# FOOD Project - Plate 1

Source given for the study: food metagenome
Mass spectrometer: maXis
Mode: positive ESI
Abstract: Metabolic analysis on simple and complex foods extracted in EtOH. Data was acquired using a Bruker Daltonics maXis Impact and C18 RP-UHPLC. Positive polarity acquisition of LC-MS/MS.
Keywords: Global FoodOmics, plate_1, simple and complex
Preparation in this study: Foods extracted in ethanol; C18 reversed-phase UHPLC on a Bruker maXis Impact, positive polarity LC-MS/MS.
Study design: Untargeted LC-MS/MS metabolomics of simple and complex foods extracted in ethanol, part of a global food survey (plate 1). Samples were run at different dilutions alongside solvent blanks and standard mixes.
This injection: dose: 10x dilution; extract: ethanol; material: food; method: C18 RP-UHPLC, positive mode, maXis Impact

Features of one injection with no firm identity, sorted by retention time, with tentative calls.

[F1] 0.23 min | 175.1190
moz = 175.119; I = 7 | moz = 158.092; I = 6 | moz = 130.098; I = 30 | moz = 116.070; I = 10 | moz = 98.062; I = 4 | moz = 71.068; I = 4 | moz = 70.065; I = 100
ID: Likely Arginine, NC(N)=NCCCC(N)C(=O)O (C6H14N4O2, [M+H]+). Class: Carboxylic acids and derivatives.
Assigned peaks: 175.119 = precursor; 158.092 = C6H12N3O2+ (NH3 lost); 116.070 = C5H10NO2+ (piece *CCCC(N)C(=O)O); 70.065 = C4H8N+ (C2H7N3O2 lost)
Structure candidates for C6H14N4O2 [M+H]+, most likely first: Arginine, NC(N)=NCCCC(N)C(=O)O 85%; not listed 15%

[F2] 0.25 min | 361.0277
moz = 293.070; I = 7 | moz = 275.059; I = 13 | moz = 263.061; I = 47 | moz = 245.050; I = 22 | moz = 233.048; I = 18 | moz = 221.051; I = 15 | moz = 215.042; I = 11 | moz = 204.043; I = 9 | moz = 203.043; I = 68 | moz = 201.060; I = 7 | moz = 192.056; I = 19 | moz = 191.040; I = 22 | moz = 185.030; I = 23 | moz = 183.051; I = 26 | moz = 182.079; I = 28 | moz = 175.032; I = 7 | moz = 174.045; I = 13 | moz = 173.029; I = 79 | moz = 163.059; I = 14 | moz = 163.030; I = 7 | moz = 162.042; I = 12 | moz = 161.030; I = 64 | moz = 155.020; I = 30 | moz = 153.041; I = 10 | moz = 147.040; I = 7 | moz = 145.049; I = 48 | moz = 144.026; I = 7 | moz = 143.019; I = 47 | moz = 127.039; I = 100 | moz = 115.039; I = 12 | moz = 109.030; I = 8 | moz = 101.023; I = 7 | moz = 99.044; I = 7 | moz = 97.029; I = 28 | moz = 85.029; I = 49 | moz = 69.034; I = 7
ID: Fragments with one fitting formula: 127.039 C6H7O3+, 115.039 C5H7O3+, 101.023 C4H5O3+, 99.044 C5H7O2+, 97.029 C5H5O2+, 85.029 C4H5O2+.

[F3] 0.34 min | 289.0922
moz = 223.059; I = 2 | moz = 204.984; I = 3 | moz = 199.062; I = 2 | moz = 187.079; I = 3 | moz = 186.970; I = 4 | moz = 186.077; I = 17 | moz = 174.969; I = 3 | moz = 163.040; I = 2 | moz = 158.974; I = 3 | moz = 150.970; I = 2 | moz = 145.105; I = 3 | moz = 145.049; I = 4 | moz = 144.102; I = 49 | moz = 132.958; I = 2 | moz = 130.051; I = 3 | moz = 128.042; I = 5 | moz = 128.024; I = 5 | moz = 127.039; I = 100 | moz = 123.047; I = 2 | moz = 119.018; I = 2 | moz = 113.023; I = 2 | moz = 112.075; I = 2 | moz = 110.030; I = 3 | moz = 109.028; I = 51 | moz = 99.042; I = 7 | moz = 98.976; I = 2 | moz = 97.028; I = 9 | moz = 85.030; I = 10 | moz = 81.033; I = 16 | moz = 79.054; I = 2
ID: The ion is C12H17O8+. This scan alone may not settle the call.
Assigned peaks: 127.039 = C6H7O3+ (C6H10O5 lost); 109.028 = C6H5O2+ (C6H12O6 lost); 97.028 = C5H5O2+ (C7H12O6 lost); 81.033 = C5H5O+

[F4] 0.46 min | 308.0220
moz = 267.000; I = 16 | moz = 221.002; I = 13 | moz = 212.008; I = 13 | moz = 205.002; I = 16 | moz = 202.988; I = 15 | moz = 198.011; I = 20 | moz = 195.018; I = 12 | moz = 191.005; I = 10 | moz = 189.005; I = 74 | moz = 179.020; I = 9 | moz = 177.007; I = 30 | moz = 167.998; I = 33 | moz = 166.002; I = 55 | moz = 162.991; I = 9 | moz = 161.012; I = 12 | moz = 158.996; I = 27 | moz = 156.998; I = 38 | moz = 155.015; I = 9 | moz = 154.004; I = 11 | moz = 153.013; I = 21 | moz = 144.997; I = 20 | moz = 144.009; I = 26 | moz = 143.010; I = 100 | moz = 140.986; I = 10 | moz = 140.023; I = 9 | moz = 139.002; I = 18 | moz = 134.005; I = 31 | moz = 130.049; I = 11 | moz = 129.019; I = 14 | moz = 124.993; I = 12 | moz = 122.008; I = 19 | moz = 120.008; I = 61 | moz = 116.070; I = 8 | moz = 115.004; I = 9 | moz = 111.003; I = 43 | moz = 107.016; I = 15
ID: Probably not a sample metabolite as such: calcium adduct ion, CaC9H15NO6Cl+.

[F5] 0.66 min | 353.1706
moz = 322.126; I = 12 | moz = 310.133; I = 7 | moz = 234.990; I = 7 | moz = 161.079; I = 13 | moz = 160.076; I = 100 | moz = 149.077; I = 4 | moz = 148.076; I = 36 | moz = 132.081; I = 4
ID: Tentatively CNCCc1c[nH]c2ccc(OC3OC(CO)C(O)C(O)C3O)cc12 or a related isomer (C17H24N2O6, [M+H]+). Class: Organooxygen compounds.
Assigned peaks: 160.076 = C10H10NO+ (C7H15NO5 lost); 148.076 = C9H10NO+
Structure candidates for C17H24N2O6 [M+H]+, most likely first: CNCCc1c[nH]c2ccc(OC3OC(CO)C(O)C(O)C3O)cc12 63%; CNCCc1c[nH]c2cc(OC3OC(CO)C(O)C(O)C3O)ccc12 (in silico) 3%; not listed 34%

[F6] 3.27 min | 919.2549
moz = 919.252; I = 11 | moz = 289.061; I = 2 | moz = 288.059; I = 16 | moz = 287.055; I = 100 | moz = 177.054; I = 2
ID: Tentatively COc1cc(C=CC(=O)OCC2OC(Oc3cc4c(OC5OC(CO)C(O)C(O)C5O)cc(O)cc4[o+]c3-c3ccc(O)c(O)c3)C(OC3OCC(O)C(O)C3O)C(O)C2O)ccc1O or a related isomer (C42H47O23, [M]+). Class: Flavonoids.
Assigned peaks: 919.252 = precursor; 287.055 = C15H11O6+
Structure candidates for C42H47O23 [M]+, most likely first: COc1cc(C=CC(=O)OCC2OC(Oc3cc4c(OC5OC(CO)C(O)C(O)C5O)cc(O)cc4[o+]c3-c3ccc(O)c(O)c3)C(OC3OCC(O)C(O)C3O)C(O)C2O)ccc1O 14%; COc1cc(C=CC(=O)OCC2OC(OCC3OC(Oc4cc5c(O)cc(O)cc5[o+]c4-c4ccc(O)c(O)c4)C(OCC4OC(O)C(O)C4O)C(O)C3O)C(O)C(O)C2O)ccc1O 8%; Cyanidin 3-xylosyl(feruloylglucosyl)galactoside, COc1cc(C=CC(=O)OCC2OC(OCC3OC(Oc4cc5c(O)cc(O)cc5[o+]c4-c4ccc(O)c(O)c4)C(OC4OCC(O)C(O)C4O)C(O)C3O)C(O)C(O)C2O)ccc1O 7%; not listed 71%

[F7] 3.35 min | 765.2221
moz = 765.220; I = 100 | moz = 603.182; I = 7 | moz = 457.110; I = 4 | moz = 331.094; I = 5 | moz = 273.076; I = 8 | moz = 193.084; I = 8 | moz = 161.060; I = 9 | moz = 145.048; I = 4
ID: Likely formula C33H42O19 ([M+Na]+, ion C33H42NaO19+).
Assigned peaks: 765.220 = precursor; 457.110 = C21H22NaO10+; 331.094 = C19H16NaO4+; 273.076 = C15H13O5+; 161.060 = C10H9O2+; 145.048 = C4H10NaO4+
Structure candidates for C33H42O19 [M+Na]+, most likely first: Troxerutin, CC1OC(OCC2OC(Oc3c(-c4ccc(OCCO)c(OCCO)c4)oc4cc(OCCO)cc(O)c4c3=O)C(O)C(O)C2O)C(O)C(O)C1O 29%; CC1OC(OC2C(Oc3cc(O)c4c(c3)OC(c3ccc(O)cc3)CC4=O)OC(CO)C(O)C2O)C(O)C(O)C1OC1OC(CO)C(O)C(O)C1O 10%; CC1OC(OCC2OC(Oc3cc(O)c4c(c3)OC(c3ccc(OC5OC(CO)C(O)C(O)C5O)cc3)CC4=O)C(O)C(O)C2O)C(O)C(O)C1O 5%; CC1OC(OCC2OC(Oc3c(-c4ccc(OCCO)c(O)c4)oc4cc(OCCO)cc(OCCO)c4c3=O)C(O)C(O)C2O)C(O)C(O)C1O 4%; CC1OC(OC2C(Oc3cc(O)c4c(c3)OC(c3ccc(OC5OC(CO)C(O)C(O)C5O)cc3)CC4=O)OC(CO)C(O)C2O)C(O)C(O)C1O 4%; not listed 48%

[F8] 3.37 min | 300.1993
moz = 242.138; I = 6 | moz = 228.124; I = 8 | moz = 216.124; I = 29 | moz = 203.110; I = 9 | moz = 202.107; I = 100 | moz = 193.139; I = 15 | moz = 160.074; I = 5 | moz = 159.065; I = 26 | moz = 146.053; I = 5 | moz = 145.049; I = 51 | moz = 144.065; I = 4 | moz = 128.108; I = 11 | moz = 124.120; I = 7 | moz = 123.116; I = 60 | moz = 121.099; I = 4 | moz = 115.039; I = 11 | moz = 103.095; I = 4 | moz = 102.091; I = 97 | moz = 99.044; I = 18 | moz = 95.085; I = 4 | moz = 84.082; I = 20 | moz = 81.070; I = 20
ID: Probably not a sample metabolite as such: magnesium adduct ion, MgC12H31NO4Na+.
